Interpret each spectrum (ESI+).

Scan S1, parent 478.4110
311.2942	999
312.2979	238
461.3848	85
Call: The ion is C26H56NO6+. Much of the strong signal is not assigned to this ion. Eluted at 8.2 min.

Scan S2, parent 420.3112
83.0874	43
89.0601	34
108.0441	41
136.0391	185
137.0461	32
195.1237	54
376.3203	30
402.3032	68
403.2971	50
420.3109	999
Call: C25H42NO4+; most likely C25H41NO4 as [M+H]+. No structure assigned. Likely class: Benzene and substituted derivatives. Confidence 0.82. Eluted at 7.9 min.
Fragment ions: 108.0441 C6H6NO+; 136.0391 C7H6NO2+; 137.0461 C7H7NO2+•; 376.3203 C24H42NO2+ loss of CO2; 420.3109 precursor

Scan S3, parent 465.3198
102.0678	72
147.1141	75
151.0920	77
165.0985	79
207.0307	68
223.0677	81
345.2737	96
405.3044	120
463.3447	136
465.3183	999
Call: Ion formula probably C27H45O6+. A better scan would help confirm this. Eluted at 7.7 min.

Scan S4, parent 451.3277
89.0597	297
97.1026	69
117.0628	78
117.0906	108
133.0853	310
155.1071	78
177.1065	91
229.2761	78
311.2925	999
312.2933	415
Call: Fragments with one fitting formula: 155.1071 C9H15O2+, 89.0597 C4H9O2+. Possible markers: 89.0597 (polyethylene glycol unit). Eluted at 7.9 min.

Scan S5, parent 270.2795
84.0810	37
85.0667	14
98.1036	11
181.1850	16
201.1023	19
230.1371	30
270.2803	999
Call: Ion formula probably C17H36NO+. Eluted at 8.1 min.

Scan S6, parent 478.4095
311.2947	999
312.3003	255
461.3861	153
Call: The ion is C26H56NO6+. Much of the strong signal is not assigned to this ion. Eluted at 8.1 min.

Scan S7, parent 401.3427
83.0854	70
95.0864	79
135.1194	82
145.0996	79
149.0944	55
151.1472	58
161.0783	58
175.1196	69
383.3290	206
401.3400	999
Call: Ion formula probably C27H45O2+. Eluted at 8.1 min.

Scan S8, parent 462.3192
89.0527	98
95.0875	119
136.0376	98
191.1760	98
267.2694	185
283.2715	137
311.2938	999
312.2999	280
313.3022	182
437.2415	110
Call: Ion formula probably C27H44NO5+. A better scan would help confirm this. Confidence 0.81. Eluted at 8.0 min.
Fragment ions: 267.2694 C18H35O+ loss of C9H9NO4; 311.2938 C20H39O2+ loss of C7H5NO3

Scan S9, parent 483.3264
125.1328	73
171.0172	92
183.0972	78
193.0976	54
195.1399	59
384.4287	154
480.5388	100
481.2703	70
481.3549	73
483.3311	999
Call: Ion formula probably C25H48NaO7+. Another ion of the same compound would help confirm this. Eluted at 8.0 min.

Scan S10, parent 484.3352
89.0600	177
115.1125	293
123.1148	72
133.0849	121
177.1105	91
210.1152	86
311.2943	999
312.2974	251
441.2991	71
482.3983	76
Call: Fragments with one fitting formula: 115.1125 C7H15O+, 89.0600 C4H9O2+. Possible markers: 89.0600 (polyethylene glycol unit). Eluted at 7.9 min.

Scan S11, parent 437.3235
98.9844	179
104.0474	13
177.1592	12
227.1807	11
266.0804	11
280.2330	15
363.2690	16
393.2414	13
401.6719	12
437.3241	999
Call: Ion formula probably C24H46NaO5+. Another ion of the same compound would help confirm this. Confidence 0.68. Eluted at 7.7 min.

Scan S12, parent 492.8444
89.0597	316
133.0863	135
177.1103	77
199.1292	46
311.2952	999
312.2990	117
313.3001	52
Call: Fragments with one fitting formula: 89.0597 C4H9O2+. Possible markers: 89.0597 (polyethylene glycol unit). Eluted at 7.9 min.

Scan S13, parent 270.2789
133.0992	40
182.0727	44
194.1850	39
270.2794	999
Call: Ion formula probably C17H36NO+. Eluted at 8.1 min.

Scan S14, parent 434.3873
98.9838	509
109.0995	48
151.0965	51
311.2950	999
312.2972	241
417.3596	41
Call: The ion is C24H52NO5+. Much of the strong signal is not assigned to this ion. Eluted at 8.2 min.

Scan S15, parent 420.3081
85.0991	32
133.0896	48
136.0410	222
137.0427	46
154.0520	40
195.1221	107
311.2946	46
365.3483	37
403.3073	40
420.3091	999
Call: Ion formula probably C25H42NO4+. A better scan would help confirm this. Eluted at 8.0 min.

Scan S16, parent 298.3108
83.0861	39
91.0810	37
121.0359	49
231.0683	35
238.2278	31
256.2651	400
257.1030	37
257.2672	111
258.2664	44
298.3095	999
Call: The ion is C19H40NO+. A better scan would help confirm this. Eluted at 8.0 min.

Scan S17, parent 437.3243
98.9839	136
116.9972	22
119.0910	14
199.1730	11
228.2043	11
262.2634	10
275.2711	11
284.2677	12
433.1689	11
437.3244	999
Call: Ion formula probably C24H46NaO5+. Another ion of the same compound would help confirm this. Confidence 0.67. Eluted at 7.7 min.

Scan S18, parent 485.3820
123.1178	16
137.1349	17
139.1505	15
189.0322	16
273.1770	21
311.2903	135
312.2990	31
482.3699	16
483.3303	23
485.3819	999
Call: Ion formula probably C28H53O6+. A better scan would help confirm this. Eluted at 7.9 min.

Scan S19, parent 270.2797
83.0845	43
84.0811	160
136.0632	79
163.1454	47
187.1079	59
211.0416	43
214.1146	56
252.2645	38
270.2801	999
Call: Ion formula probably C17H36NO+. Eluted at 8.2 min.

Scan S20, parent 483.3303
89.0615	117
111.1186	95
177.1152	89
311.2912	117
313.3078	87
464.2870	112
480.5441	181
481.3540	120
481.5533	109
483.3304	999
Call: Ion formula probably C25H48NaO7+. Another ion of the same compound would help confirm this. Eluted at 8.0 min.

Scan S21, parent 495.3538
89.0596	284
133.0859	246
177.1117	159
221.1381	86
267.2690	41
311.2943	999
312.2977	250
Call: Ion formula probably C24H52N2O6P+. A better scan would help confirm this. Confidence 0.74. Eluted at 7.9 min.
Fragment ions: 267.2690 C18H35O+; 311.2943 C20H39O2+ loss of C4H13N2O4P

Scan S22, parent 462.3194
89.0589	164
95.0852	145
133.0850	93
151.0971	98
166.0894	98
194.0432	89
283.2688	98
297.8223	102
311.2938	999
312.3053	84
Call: Ion formula probably C27H44NO5+. A better scan would help confirm this. Confidence 0.81. Eluted at 7.9 min.
Possible structures for C27H40O5 [M+NH4]+ (probability): Nummularogenin, CC1CCC2(OC1)OC1CC3C4CCC5CC(O)C(=O)CC5(C)C4CC(=O)C3(C)C1C2C: 0.07; CC1CCC2(OC1)OC1CC3C4CCC5CC(O)CCC5(C)C4C(=O)C(=O)C3(C)C1C2C: 0.06; Kammogenin, CC1CCC2(OC1)OC1CC3C4CC=C5CC(O)C(O)CC5(C)C4CC(=O)C3(C)C1C2C: 0.05; CC1COC2(OC3CC4C5CCC6CC(O)CCC6(C)C5CC(=O)C4(C)C3C2C)C(=O)C1: 0.03; none of these: 0.79
Fragment ions: 95.0852 C7H11+; 151.0971 C6H15O4+; 311.2938 C20H39O2+ loss of C7H5NO3

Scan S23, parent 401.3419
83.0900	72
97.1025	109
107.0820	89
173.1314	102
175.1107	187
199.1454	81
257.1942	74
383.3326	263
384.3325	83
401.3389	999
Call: The ion is C27H45O2+. Eluted at 8.1 min.

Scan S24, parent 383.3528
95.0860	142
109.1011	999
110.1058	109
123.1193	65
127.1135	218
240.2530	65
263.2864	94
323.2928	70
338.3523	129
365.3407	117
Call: C24H47O3+; most likely C24H46O3 as [M+H]+. No structure assigned. Confidence 0.83. Eluted at 7.8 min.
Fragment ions: 95.0860 C7H11+; 109.1011 C8H13+; 323.2928 C21H39O2+ loss of C3H8O; 365.3407 C24H45O2+ loss of H2O

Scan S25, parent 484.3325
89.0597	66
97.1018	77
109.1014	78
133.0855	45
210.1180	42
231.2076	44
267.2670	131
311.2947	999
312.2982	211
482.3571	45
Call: Fragments with one fitting formula: 109.1014 C8H13+, 97.1018 C7H13+, 89.0597 C4H9O2+. Eluted at 7.9 min.

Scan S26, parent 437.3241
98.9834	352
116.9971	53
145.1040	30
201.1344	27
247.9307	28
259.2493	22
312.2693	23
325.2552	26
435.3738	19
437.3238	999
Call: Ion formula probably C24H46NaO5+. Another ion of the same compound would help confirm this. Confidence 0.68. Eluted at 7.8 min.

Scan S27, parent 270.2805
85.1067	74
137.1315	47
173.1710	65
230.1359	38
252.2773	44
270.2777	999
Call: The ion is C17H36NO+. A better scan would help confirm this. Eluted at 8.1 min.

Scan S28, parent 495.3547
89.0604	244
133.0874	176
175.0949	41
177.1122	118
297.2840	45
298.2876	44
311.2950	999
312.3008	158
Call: Ion formula probably C24H52N2O6P+. A better scan would help confirm this. Confidence 0.80. Eluted at 7.9 min.
Fragment ions: 311.2950 C20H39O2+ loss of C4H13N2O4P

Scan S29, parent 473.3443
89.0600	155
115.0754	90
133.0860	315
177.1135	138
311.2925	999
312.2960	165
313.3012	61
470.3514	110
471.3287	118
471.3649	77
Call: Ion formula probably C26H49O7+. A better scan would help confirm this. Confidence 0.70. Eluted at 7.9 min.
Possible structures for C26H48O7 [M+H]+ (probability): 2,2-dicyclohexyl-1,4,7,10,13,16,19-heptaoxacyclohenicosane, C1CCC(C2(C3CCCCC3)COCCOCCOCCOCCOCCOCCO2)CC1: 0.24; none of these: 0.76
Fragment ions: 115.0754 C6H11O2+; 311.2925 C20H39O2+ loss of C6H10O5

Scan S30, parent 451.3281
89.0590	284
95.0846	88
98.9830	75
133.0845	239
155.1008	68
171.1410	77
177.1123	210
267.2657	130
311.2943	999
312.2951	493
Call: Fragments with one fitting formula: 95.0846 C7H11+, 89.0590 C4H9O2+. Possible markers: 89.0590 (polyethylene glycol unit). Eluted at 7.9 min.

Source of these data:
Species: Homo sapiens
MS platform: maXis impact HD
Extract: 90% ethanol-water
Method: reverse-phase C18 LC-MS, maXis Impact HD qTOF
Material: stool (fecal swab)
Project: American Gut Phase 1 - Metabolomics
Tags: human, stool, fecal, metabolome
